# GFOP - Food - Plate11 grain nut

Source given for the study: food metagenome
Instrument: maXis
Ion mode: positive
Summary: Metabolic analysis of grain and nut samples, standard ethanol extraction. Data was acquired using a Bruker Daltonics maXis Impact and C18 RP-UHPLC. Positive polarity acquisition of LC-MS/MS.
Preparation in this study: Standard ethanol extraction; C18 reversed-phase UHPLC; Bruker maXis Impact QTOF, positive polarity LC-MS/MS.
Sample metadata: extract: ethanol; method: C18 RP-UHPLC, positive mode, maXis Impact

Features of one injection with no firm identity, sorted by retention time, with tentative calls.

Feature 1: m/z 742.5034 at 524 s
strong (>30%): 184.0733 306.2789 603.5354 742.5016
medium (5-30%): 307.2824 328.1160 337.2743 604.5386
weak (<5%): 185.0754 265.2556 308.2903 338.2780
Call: Ion formula probably C40H73NO9P+. Class: Glycerophospholipids.
Candidates for C40H72NO9P [M+H]+, with the chance of each: CCCCC=CCCCCCCCC(=O)OCC(COP(=O)(O)OCCNC(=O)CCCCCCCC=CCC=CCCCCC)OC(=O)CC: 8%; CCCCC=CCCCCCCCC(=O)OC(COC(=O)CC)COP(=O)(O)OCCNC(=O)CCCCCCCC=CCC=CCCCCC: 7%; not listed: 85%
Peak formulas, by exact mass: 742.5016 C40H73NO9P+ (precursor); 603.5354 C39H71O4+; 337.2743 C21H37O3+; 306.2789 C20H36NO+; 184.0733 C5H15NO4P+

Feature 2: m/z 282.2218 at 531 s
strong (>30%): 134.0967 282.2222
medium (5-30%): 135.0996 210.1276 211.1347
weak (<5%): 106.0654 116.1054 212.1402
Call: Tentatively N-phenyl-4-(2,4,4-trimethylpentan-2-yl)aniline, CC(C)(C)CC(C)(C)c1ccc(Nc2ccccc2)cc1 (C20H27N, [M+H]+).
Candidates for C20H27N [M+H]+, with the chance of each: N-phenyl-4-(2,4,4-trimethylpentan-2-yl)aniline, CC(C)(C)CC(C)(C)c1ccc(Nc2ccccc2)cc1: 58%; DBDPA, CC(C)(C)c1ccc(Nc2ccc(C(C)(C)C)cc2)cc1: 10%; 4-(2-methylheptan-2-yl)-N-phenylaniline, CCCCCC(C)(C)c1ccc(Nc2ccccc2)cc1: 6%; not listed: 26%
Peak formulas, by exact mass: 282.2222 C20H28N+ (precursor); 211.1347 C15H17N+•; 210.1276 C15H16N+ (loss of C5H12); 134.0967 C9H12N+; 106.0654 C7H8N+

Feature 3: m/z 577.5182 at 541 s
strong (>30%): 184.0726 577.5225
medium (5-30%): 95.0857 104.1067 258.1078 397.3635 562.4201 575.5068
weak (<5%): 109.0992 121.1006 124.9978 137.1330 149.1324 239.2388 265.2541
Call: Low-mass fragments fit 104.1067 C5H14NO+, 95.0857 C7H11+. Possible markers: 104.1067 (choline).

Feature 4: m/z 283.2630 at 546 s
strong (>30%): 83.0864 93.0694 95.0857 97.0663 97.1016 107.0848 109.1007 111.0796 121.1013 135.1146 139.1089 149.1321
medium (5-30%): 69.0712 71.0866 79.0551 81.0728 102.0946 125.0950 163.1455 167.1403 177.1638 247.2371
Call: Ion formula probably C18H35O2+. A better scan would help confirm this.
Candidates for C18H34O2 [M+H]+, with the chance of each: CC(CCCC(C)(C)O)C1CCC2C(O)CCCC12C: 21%; CC(C)C(O)CCC(C)C1CCC2C(O)CCCC12C: 5%; not listed: 74%
Peak formulas, by exact mass: 149.1321 C11H17+; 125.0950 C8H13O+; 121.1013 C9H13+; 111.0796 C7H11O+; 109.1007 C8H13+; 107.0848 C8H11+; 97.1016 C7H13+; 95.0857 C7H11+; 93.0694 C7H9+; 83.0864 C6H11+; 79.0551 C6H7+

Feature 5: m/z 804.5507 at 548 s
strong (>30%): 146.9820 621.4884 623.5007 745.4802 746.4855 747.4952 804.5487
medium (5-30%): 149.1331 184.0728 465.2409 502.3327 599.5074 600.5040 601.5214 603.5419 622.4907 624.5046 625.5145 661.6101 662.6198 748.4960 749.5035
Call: Ion formula probably C44H80NNaO8P+. Class: Glycerophospholipids.
Peak formulas, by exact mass: 804.5487 C44H80NNaO8P+ (precursor); 746.4855 C41H72NaO8P+•; 745.4802 C41H71NaO8P+ (loss of C3H9N); 621.4884 C41H65O4+; 599.5074 C42H65NO+•; 465.2409 C25H38O6P+; 149.1331 C11H17+; 146.9820 C2H5NaO4P+

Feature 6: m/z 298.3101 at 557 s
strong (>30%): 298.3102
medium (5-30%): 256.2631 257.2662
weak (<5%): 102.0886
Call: Ion C19H40NO+, likely [M+H]+ of C19H39NO; structure open.
Candidates for C19H39NO [M+H]+, with the chance of each: Hexadecanoic acid propylamide, CCCCCCCCCCCCCCCC(=O)NCCC: 15%; Palmitoylisopropylamide, CCCCCCCCCCCCCCCC(=O)NC(C)C: 9%; not listed: 76%
Peak formulas, by exact mass: 298.3102 C19H40NO+ (precursor); 256.2631 C16H34NO+ (loss of C3H6)

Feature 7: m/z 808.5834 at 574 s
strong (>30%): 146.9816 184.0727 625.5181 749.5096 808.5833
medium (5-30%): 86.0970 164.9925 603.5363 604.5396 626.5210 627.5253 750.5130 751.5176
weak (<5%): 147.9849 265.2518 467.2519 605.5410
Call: Ion C44H84NNaO8P+, likely [M+Na]+ of C44H84NO8P; structure open. Class: Glycerophospholipids.
Peak formulas, by exact mass: 808.5833 C44H84NNaO8P+ (precursor); 749.5096 C41H75NaO8P+ (loss of C3H9N); 626.5210 C35H74NNaO4P+; 467.2519 C23H41NaO6P+; 265.2518 C18H33O+; 164.9925 C2H7NaO5P+; 146.9816 C2H5NaO4P+; 86.0970 C5H12N+

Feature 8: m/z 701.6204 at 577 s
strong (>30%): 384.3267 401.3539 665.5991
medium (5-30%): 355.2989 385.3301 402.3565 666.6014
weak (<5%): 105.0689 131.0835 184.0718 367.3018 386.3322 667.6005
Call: Ion formula probably C44H81N2O4+.
Candidates for C44H80N2O4 [M+H]+, with the chance of each: CCCCCCC(O)CCCCCCCCCCC(=O)NCc1cccc(CNC(=O)CCCCCCCCCCC(O)CCCCCC)c1: 28%; CCCCCCC(O)CCCCCCCCCCC(=O)NCc1ccc(CNC(=O)CCCCCCCCCCC(O)CCCCCC)cc1: 17%; CCCCCCCC(O)CCCCCCCCCC(=O)NCc1cccc(CNC(=O)CCCCCCCCCC(O)CCCCCCC)c1: 3%; not listed: 52%
Peak formulas, by exact mass: 665.5991 C44H77N2O2+ (loss of 2 H2O); 401.3539 C26H45N2O+; 384.3267 C26H42NO+; 355.2989 C25H39O+

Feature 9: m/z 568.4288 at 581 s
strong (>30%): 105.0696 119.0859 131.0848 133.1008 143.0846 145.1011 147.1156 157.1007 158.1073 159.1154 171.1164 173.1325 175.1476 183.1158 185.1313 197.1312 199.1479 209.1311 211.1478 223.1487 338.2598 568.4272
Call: Low-mass fragments fit 173.1325 C13H17+, 171.1164 C13H15+, 157.1007 C12H13+, 145.1011 C11H13+, 143.0846 C11H11+, 133.1008 C10H13+, 131.0848 C10H11+, 119.0859 C9H11+, 105.0696 C8H9+.

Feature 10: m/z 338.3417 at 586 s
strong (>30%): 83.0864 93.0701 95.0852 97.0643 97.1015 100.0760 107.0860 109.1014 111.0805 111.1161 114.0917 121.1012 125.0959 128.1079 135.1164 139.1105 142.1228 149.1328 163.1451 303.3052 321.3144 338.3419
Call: Ion C22H44NO+, likely [M+H]+ of C22H43NO; structure open.
Peak formulas, by exact mass: 338.3419 C22H44NO+ (precursor); 321.3144 C22H41O+ (loss of NH3); 303.3052 C22H39+ (loss of H2O + NH3); 149.1328 C11H17+; 142.1228 C8H16NO+; 135.1164 C10H15+; 125.0959 C8H13O+; 121.1012 C9H13+; 114.0917 C6H12NO+; 111.1161 C8H15+; 111.0805 C7H11O+; 109.1014 C8H13+; 107.0860 C8H11+; 100.0760 C5H10NO+; 97.1015 C7H13+; 97.0643 C6H9O+; 95.0852 C7H11+; 93.0701 C7H9+; 83.0864 C6H11+

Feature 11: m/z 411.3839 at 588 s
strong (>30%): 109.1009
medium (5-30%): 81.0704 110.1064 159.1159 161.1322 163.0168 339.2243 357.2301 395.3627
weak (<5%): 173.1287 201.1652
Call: Formula candidates: C26H51O3+ 0.81. The first would be C26H50O3 as [M+H]+. Assuming C26H51O3+: peaks explained: 161.1322 C12H17+, 159.1159 C12H15+, 109.1009 C8H13+, 81.0704 C6H9+.

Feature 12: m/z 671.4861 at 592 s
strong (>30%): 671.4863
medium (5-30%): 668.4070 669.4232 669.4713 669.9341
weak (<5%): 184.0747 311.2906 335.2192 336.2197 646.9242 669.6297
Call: Ion formula probably C39H68NaO7+. Another ion of the same compound would help confirm this.

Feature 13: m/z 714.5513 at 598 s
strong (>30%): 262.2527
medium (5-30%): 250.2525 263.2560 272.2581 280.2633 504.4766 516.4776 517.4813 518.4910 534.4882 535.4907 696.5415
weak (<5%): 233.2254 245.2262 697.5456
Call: Tentatively the lipid HexCer 34:2;O3 (C40H75NO9, [M+H]+).
Peak formulas, by exact mass: 696.5415 C40H74NO8+ (loss of H2O); 534.4882 C34H64NO3+; 518.4910 C34H64NO2+; 516.4776 C34H62NO2+; 504.4766 C33H62NO2+; 280.2633 C18H34NO+; 272.2581 C16H34NO2+; 262.2527 C18H32N+; 250.2525 C17H32N+; 233.2254 C17H29+

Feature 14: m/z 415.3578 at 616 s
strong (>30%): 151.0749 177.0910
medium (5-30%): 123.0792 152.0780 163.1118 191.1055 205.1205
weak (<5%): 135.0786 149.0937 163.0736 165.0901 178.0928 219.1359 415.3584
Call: Formula candidates: C28H47O2+ 0.86. Assuming C28H47O2+: main product ions: 191.1055 C12H15O2+, 177.0910 C11H13O2+, 163.1118 C11H15O+, 151.0749 C9H11O2+.

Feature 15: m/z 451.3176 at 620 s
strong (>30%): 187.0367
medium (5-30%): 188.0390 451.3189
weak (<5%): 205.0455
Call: Ion formula probably C28H44NaO3+. Another ion of the same compound would help confirm this.
Peak formulas, by exact mass: 451.3189 C28H44NaO3+ (precursor); 187.0367 C9H8NaO3+

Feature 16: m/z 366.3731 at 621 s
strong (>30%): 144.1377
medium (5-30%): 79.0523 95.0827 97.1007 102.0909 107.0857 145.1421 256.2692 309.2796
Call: Ion C24H48NO+, likely [M+H]+ of C24H47NO; structure open.
Peak formulas, by exact mass: 144.1377 C8H18NO+; 107.0857 C8H11+; 102.0909 C5H12NO+; 97.1007 C7H13+

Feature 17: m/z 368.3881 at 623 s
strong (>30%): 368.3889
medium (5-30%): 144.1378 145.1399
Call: Ion formula C24H50NO+; adduct and structure open.
Candidates for C24H49NO [M+H]+, with the chance of each: N-hexadecyloctanamide, CCCCCCCCCCCCCCCCNC(=O)CCCCCCC: 7%; N-hexadecyl-2-propylpentanamide, CCCCCCCCCCCCCCCCNC(=O)C(CCC)CCC: 3%; not listed: 90%
Peak formulas, by exact mass: 368.3889 C24H50NO+ (precursor); 144.1378 C8H18NO+

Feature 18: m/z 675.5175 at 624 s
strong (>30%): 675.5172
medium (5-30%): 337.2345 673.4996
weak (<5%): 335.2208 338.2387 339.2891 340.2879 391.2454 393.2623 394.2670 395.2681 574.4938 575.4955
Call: Ion formula C39H72NaO7+; adduct and structure open.

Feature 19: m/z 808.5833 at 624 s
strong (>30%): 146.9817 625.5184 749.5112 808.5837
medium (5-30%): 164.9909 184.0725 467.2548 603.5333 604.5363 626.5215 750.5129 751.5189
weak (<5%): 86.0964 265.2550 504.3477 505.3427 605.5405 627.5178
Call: Ion C44H84NNaO8P+, likely [M+Na]+ of C44H84NO8P; structure open.
Peak formulas, by exact mass: 808.5837 C44H84NNaO8P+ (precursor); 749.5112 C41H75NaO8P+ (loss of C3H9N); 467.2548 C23H41NaO6P+; 146.9817 C2H5NaO4P+; 86.0964 C5H12N+

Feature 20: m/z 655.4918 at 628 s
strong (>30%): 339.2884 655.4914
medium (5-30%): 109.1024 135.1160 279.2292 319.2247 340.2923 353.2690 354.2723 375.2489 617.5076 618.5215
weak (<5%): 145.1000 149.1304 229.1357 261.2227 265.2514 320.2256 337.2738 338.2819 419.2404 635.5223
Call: Ion C39H68NaO6+, likely [M+Na]+ of C39H68O6; structure open. A better scan would help confirm this.
Peak formulas, by exact mass: 655.4914 C39H68NaO6+ (precursor); 375.2489 C21H36NaO4+; 353.2690 C21H37O4+; 339.2884 C21H39O3+; 337.2738 C21H37O3+; 319.2247 C18H32NaO3+; 279.2292 C16H32NaO2+; 265.2514 C18H33O+; 135.1160 C10H15+

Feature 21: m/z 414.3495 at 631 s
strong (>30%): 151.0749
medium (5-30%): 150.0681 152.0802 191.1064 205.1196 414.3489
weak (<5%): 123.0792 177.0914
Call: Formula candidates: C24H49NO2P+ 0.19.

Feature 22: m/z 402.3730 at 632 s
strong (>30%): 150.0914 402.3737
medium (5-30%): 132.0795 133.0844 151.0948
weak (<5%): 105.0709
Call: Low-mass fragments fit 150.0914 C9H12NO+. Formula candidates: C27H48NO+ 0.77. The first would be C27H47NO as [M+H]+.
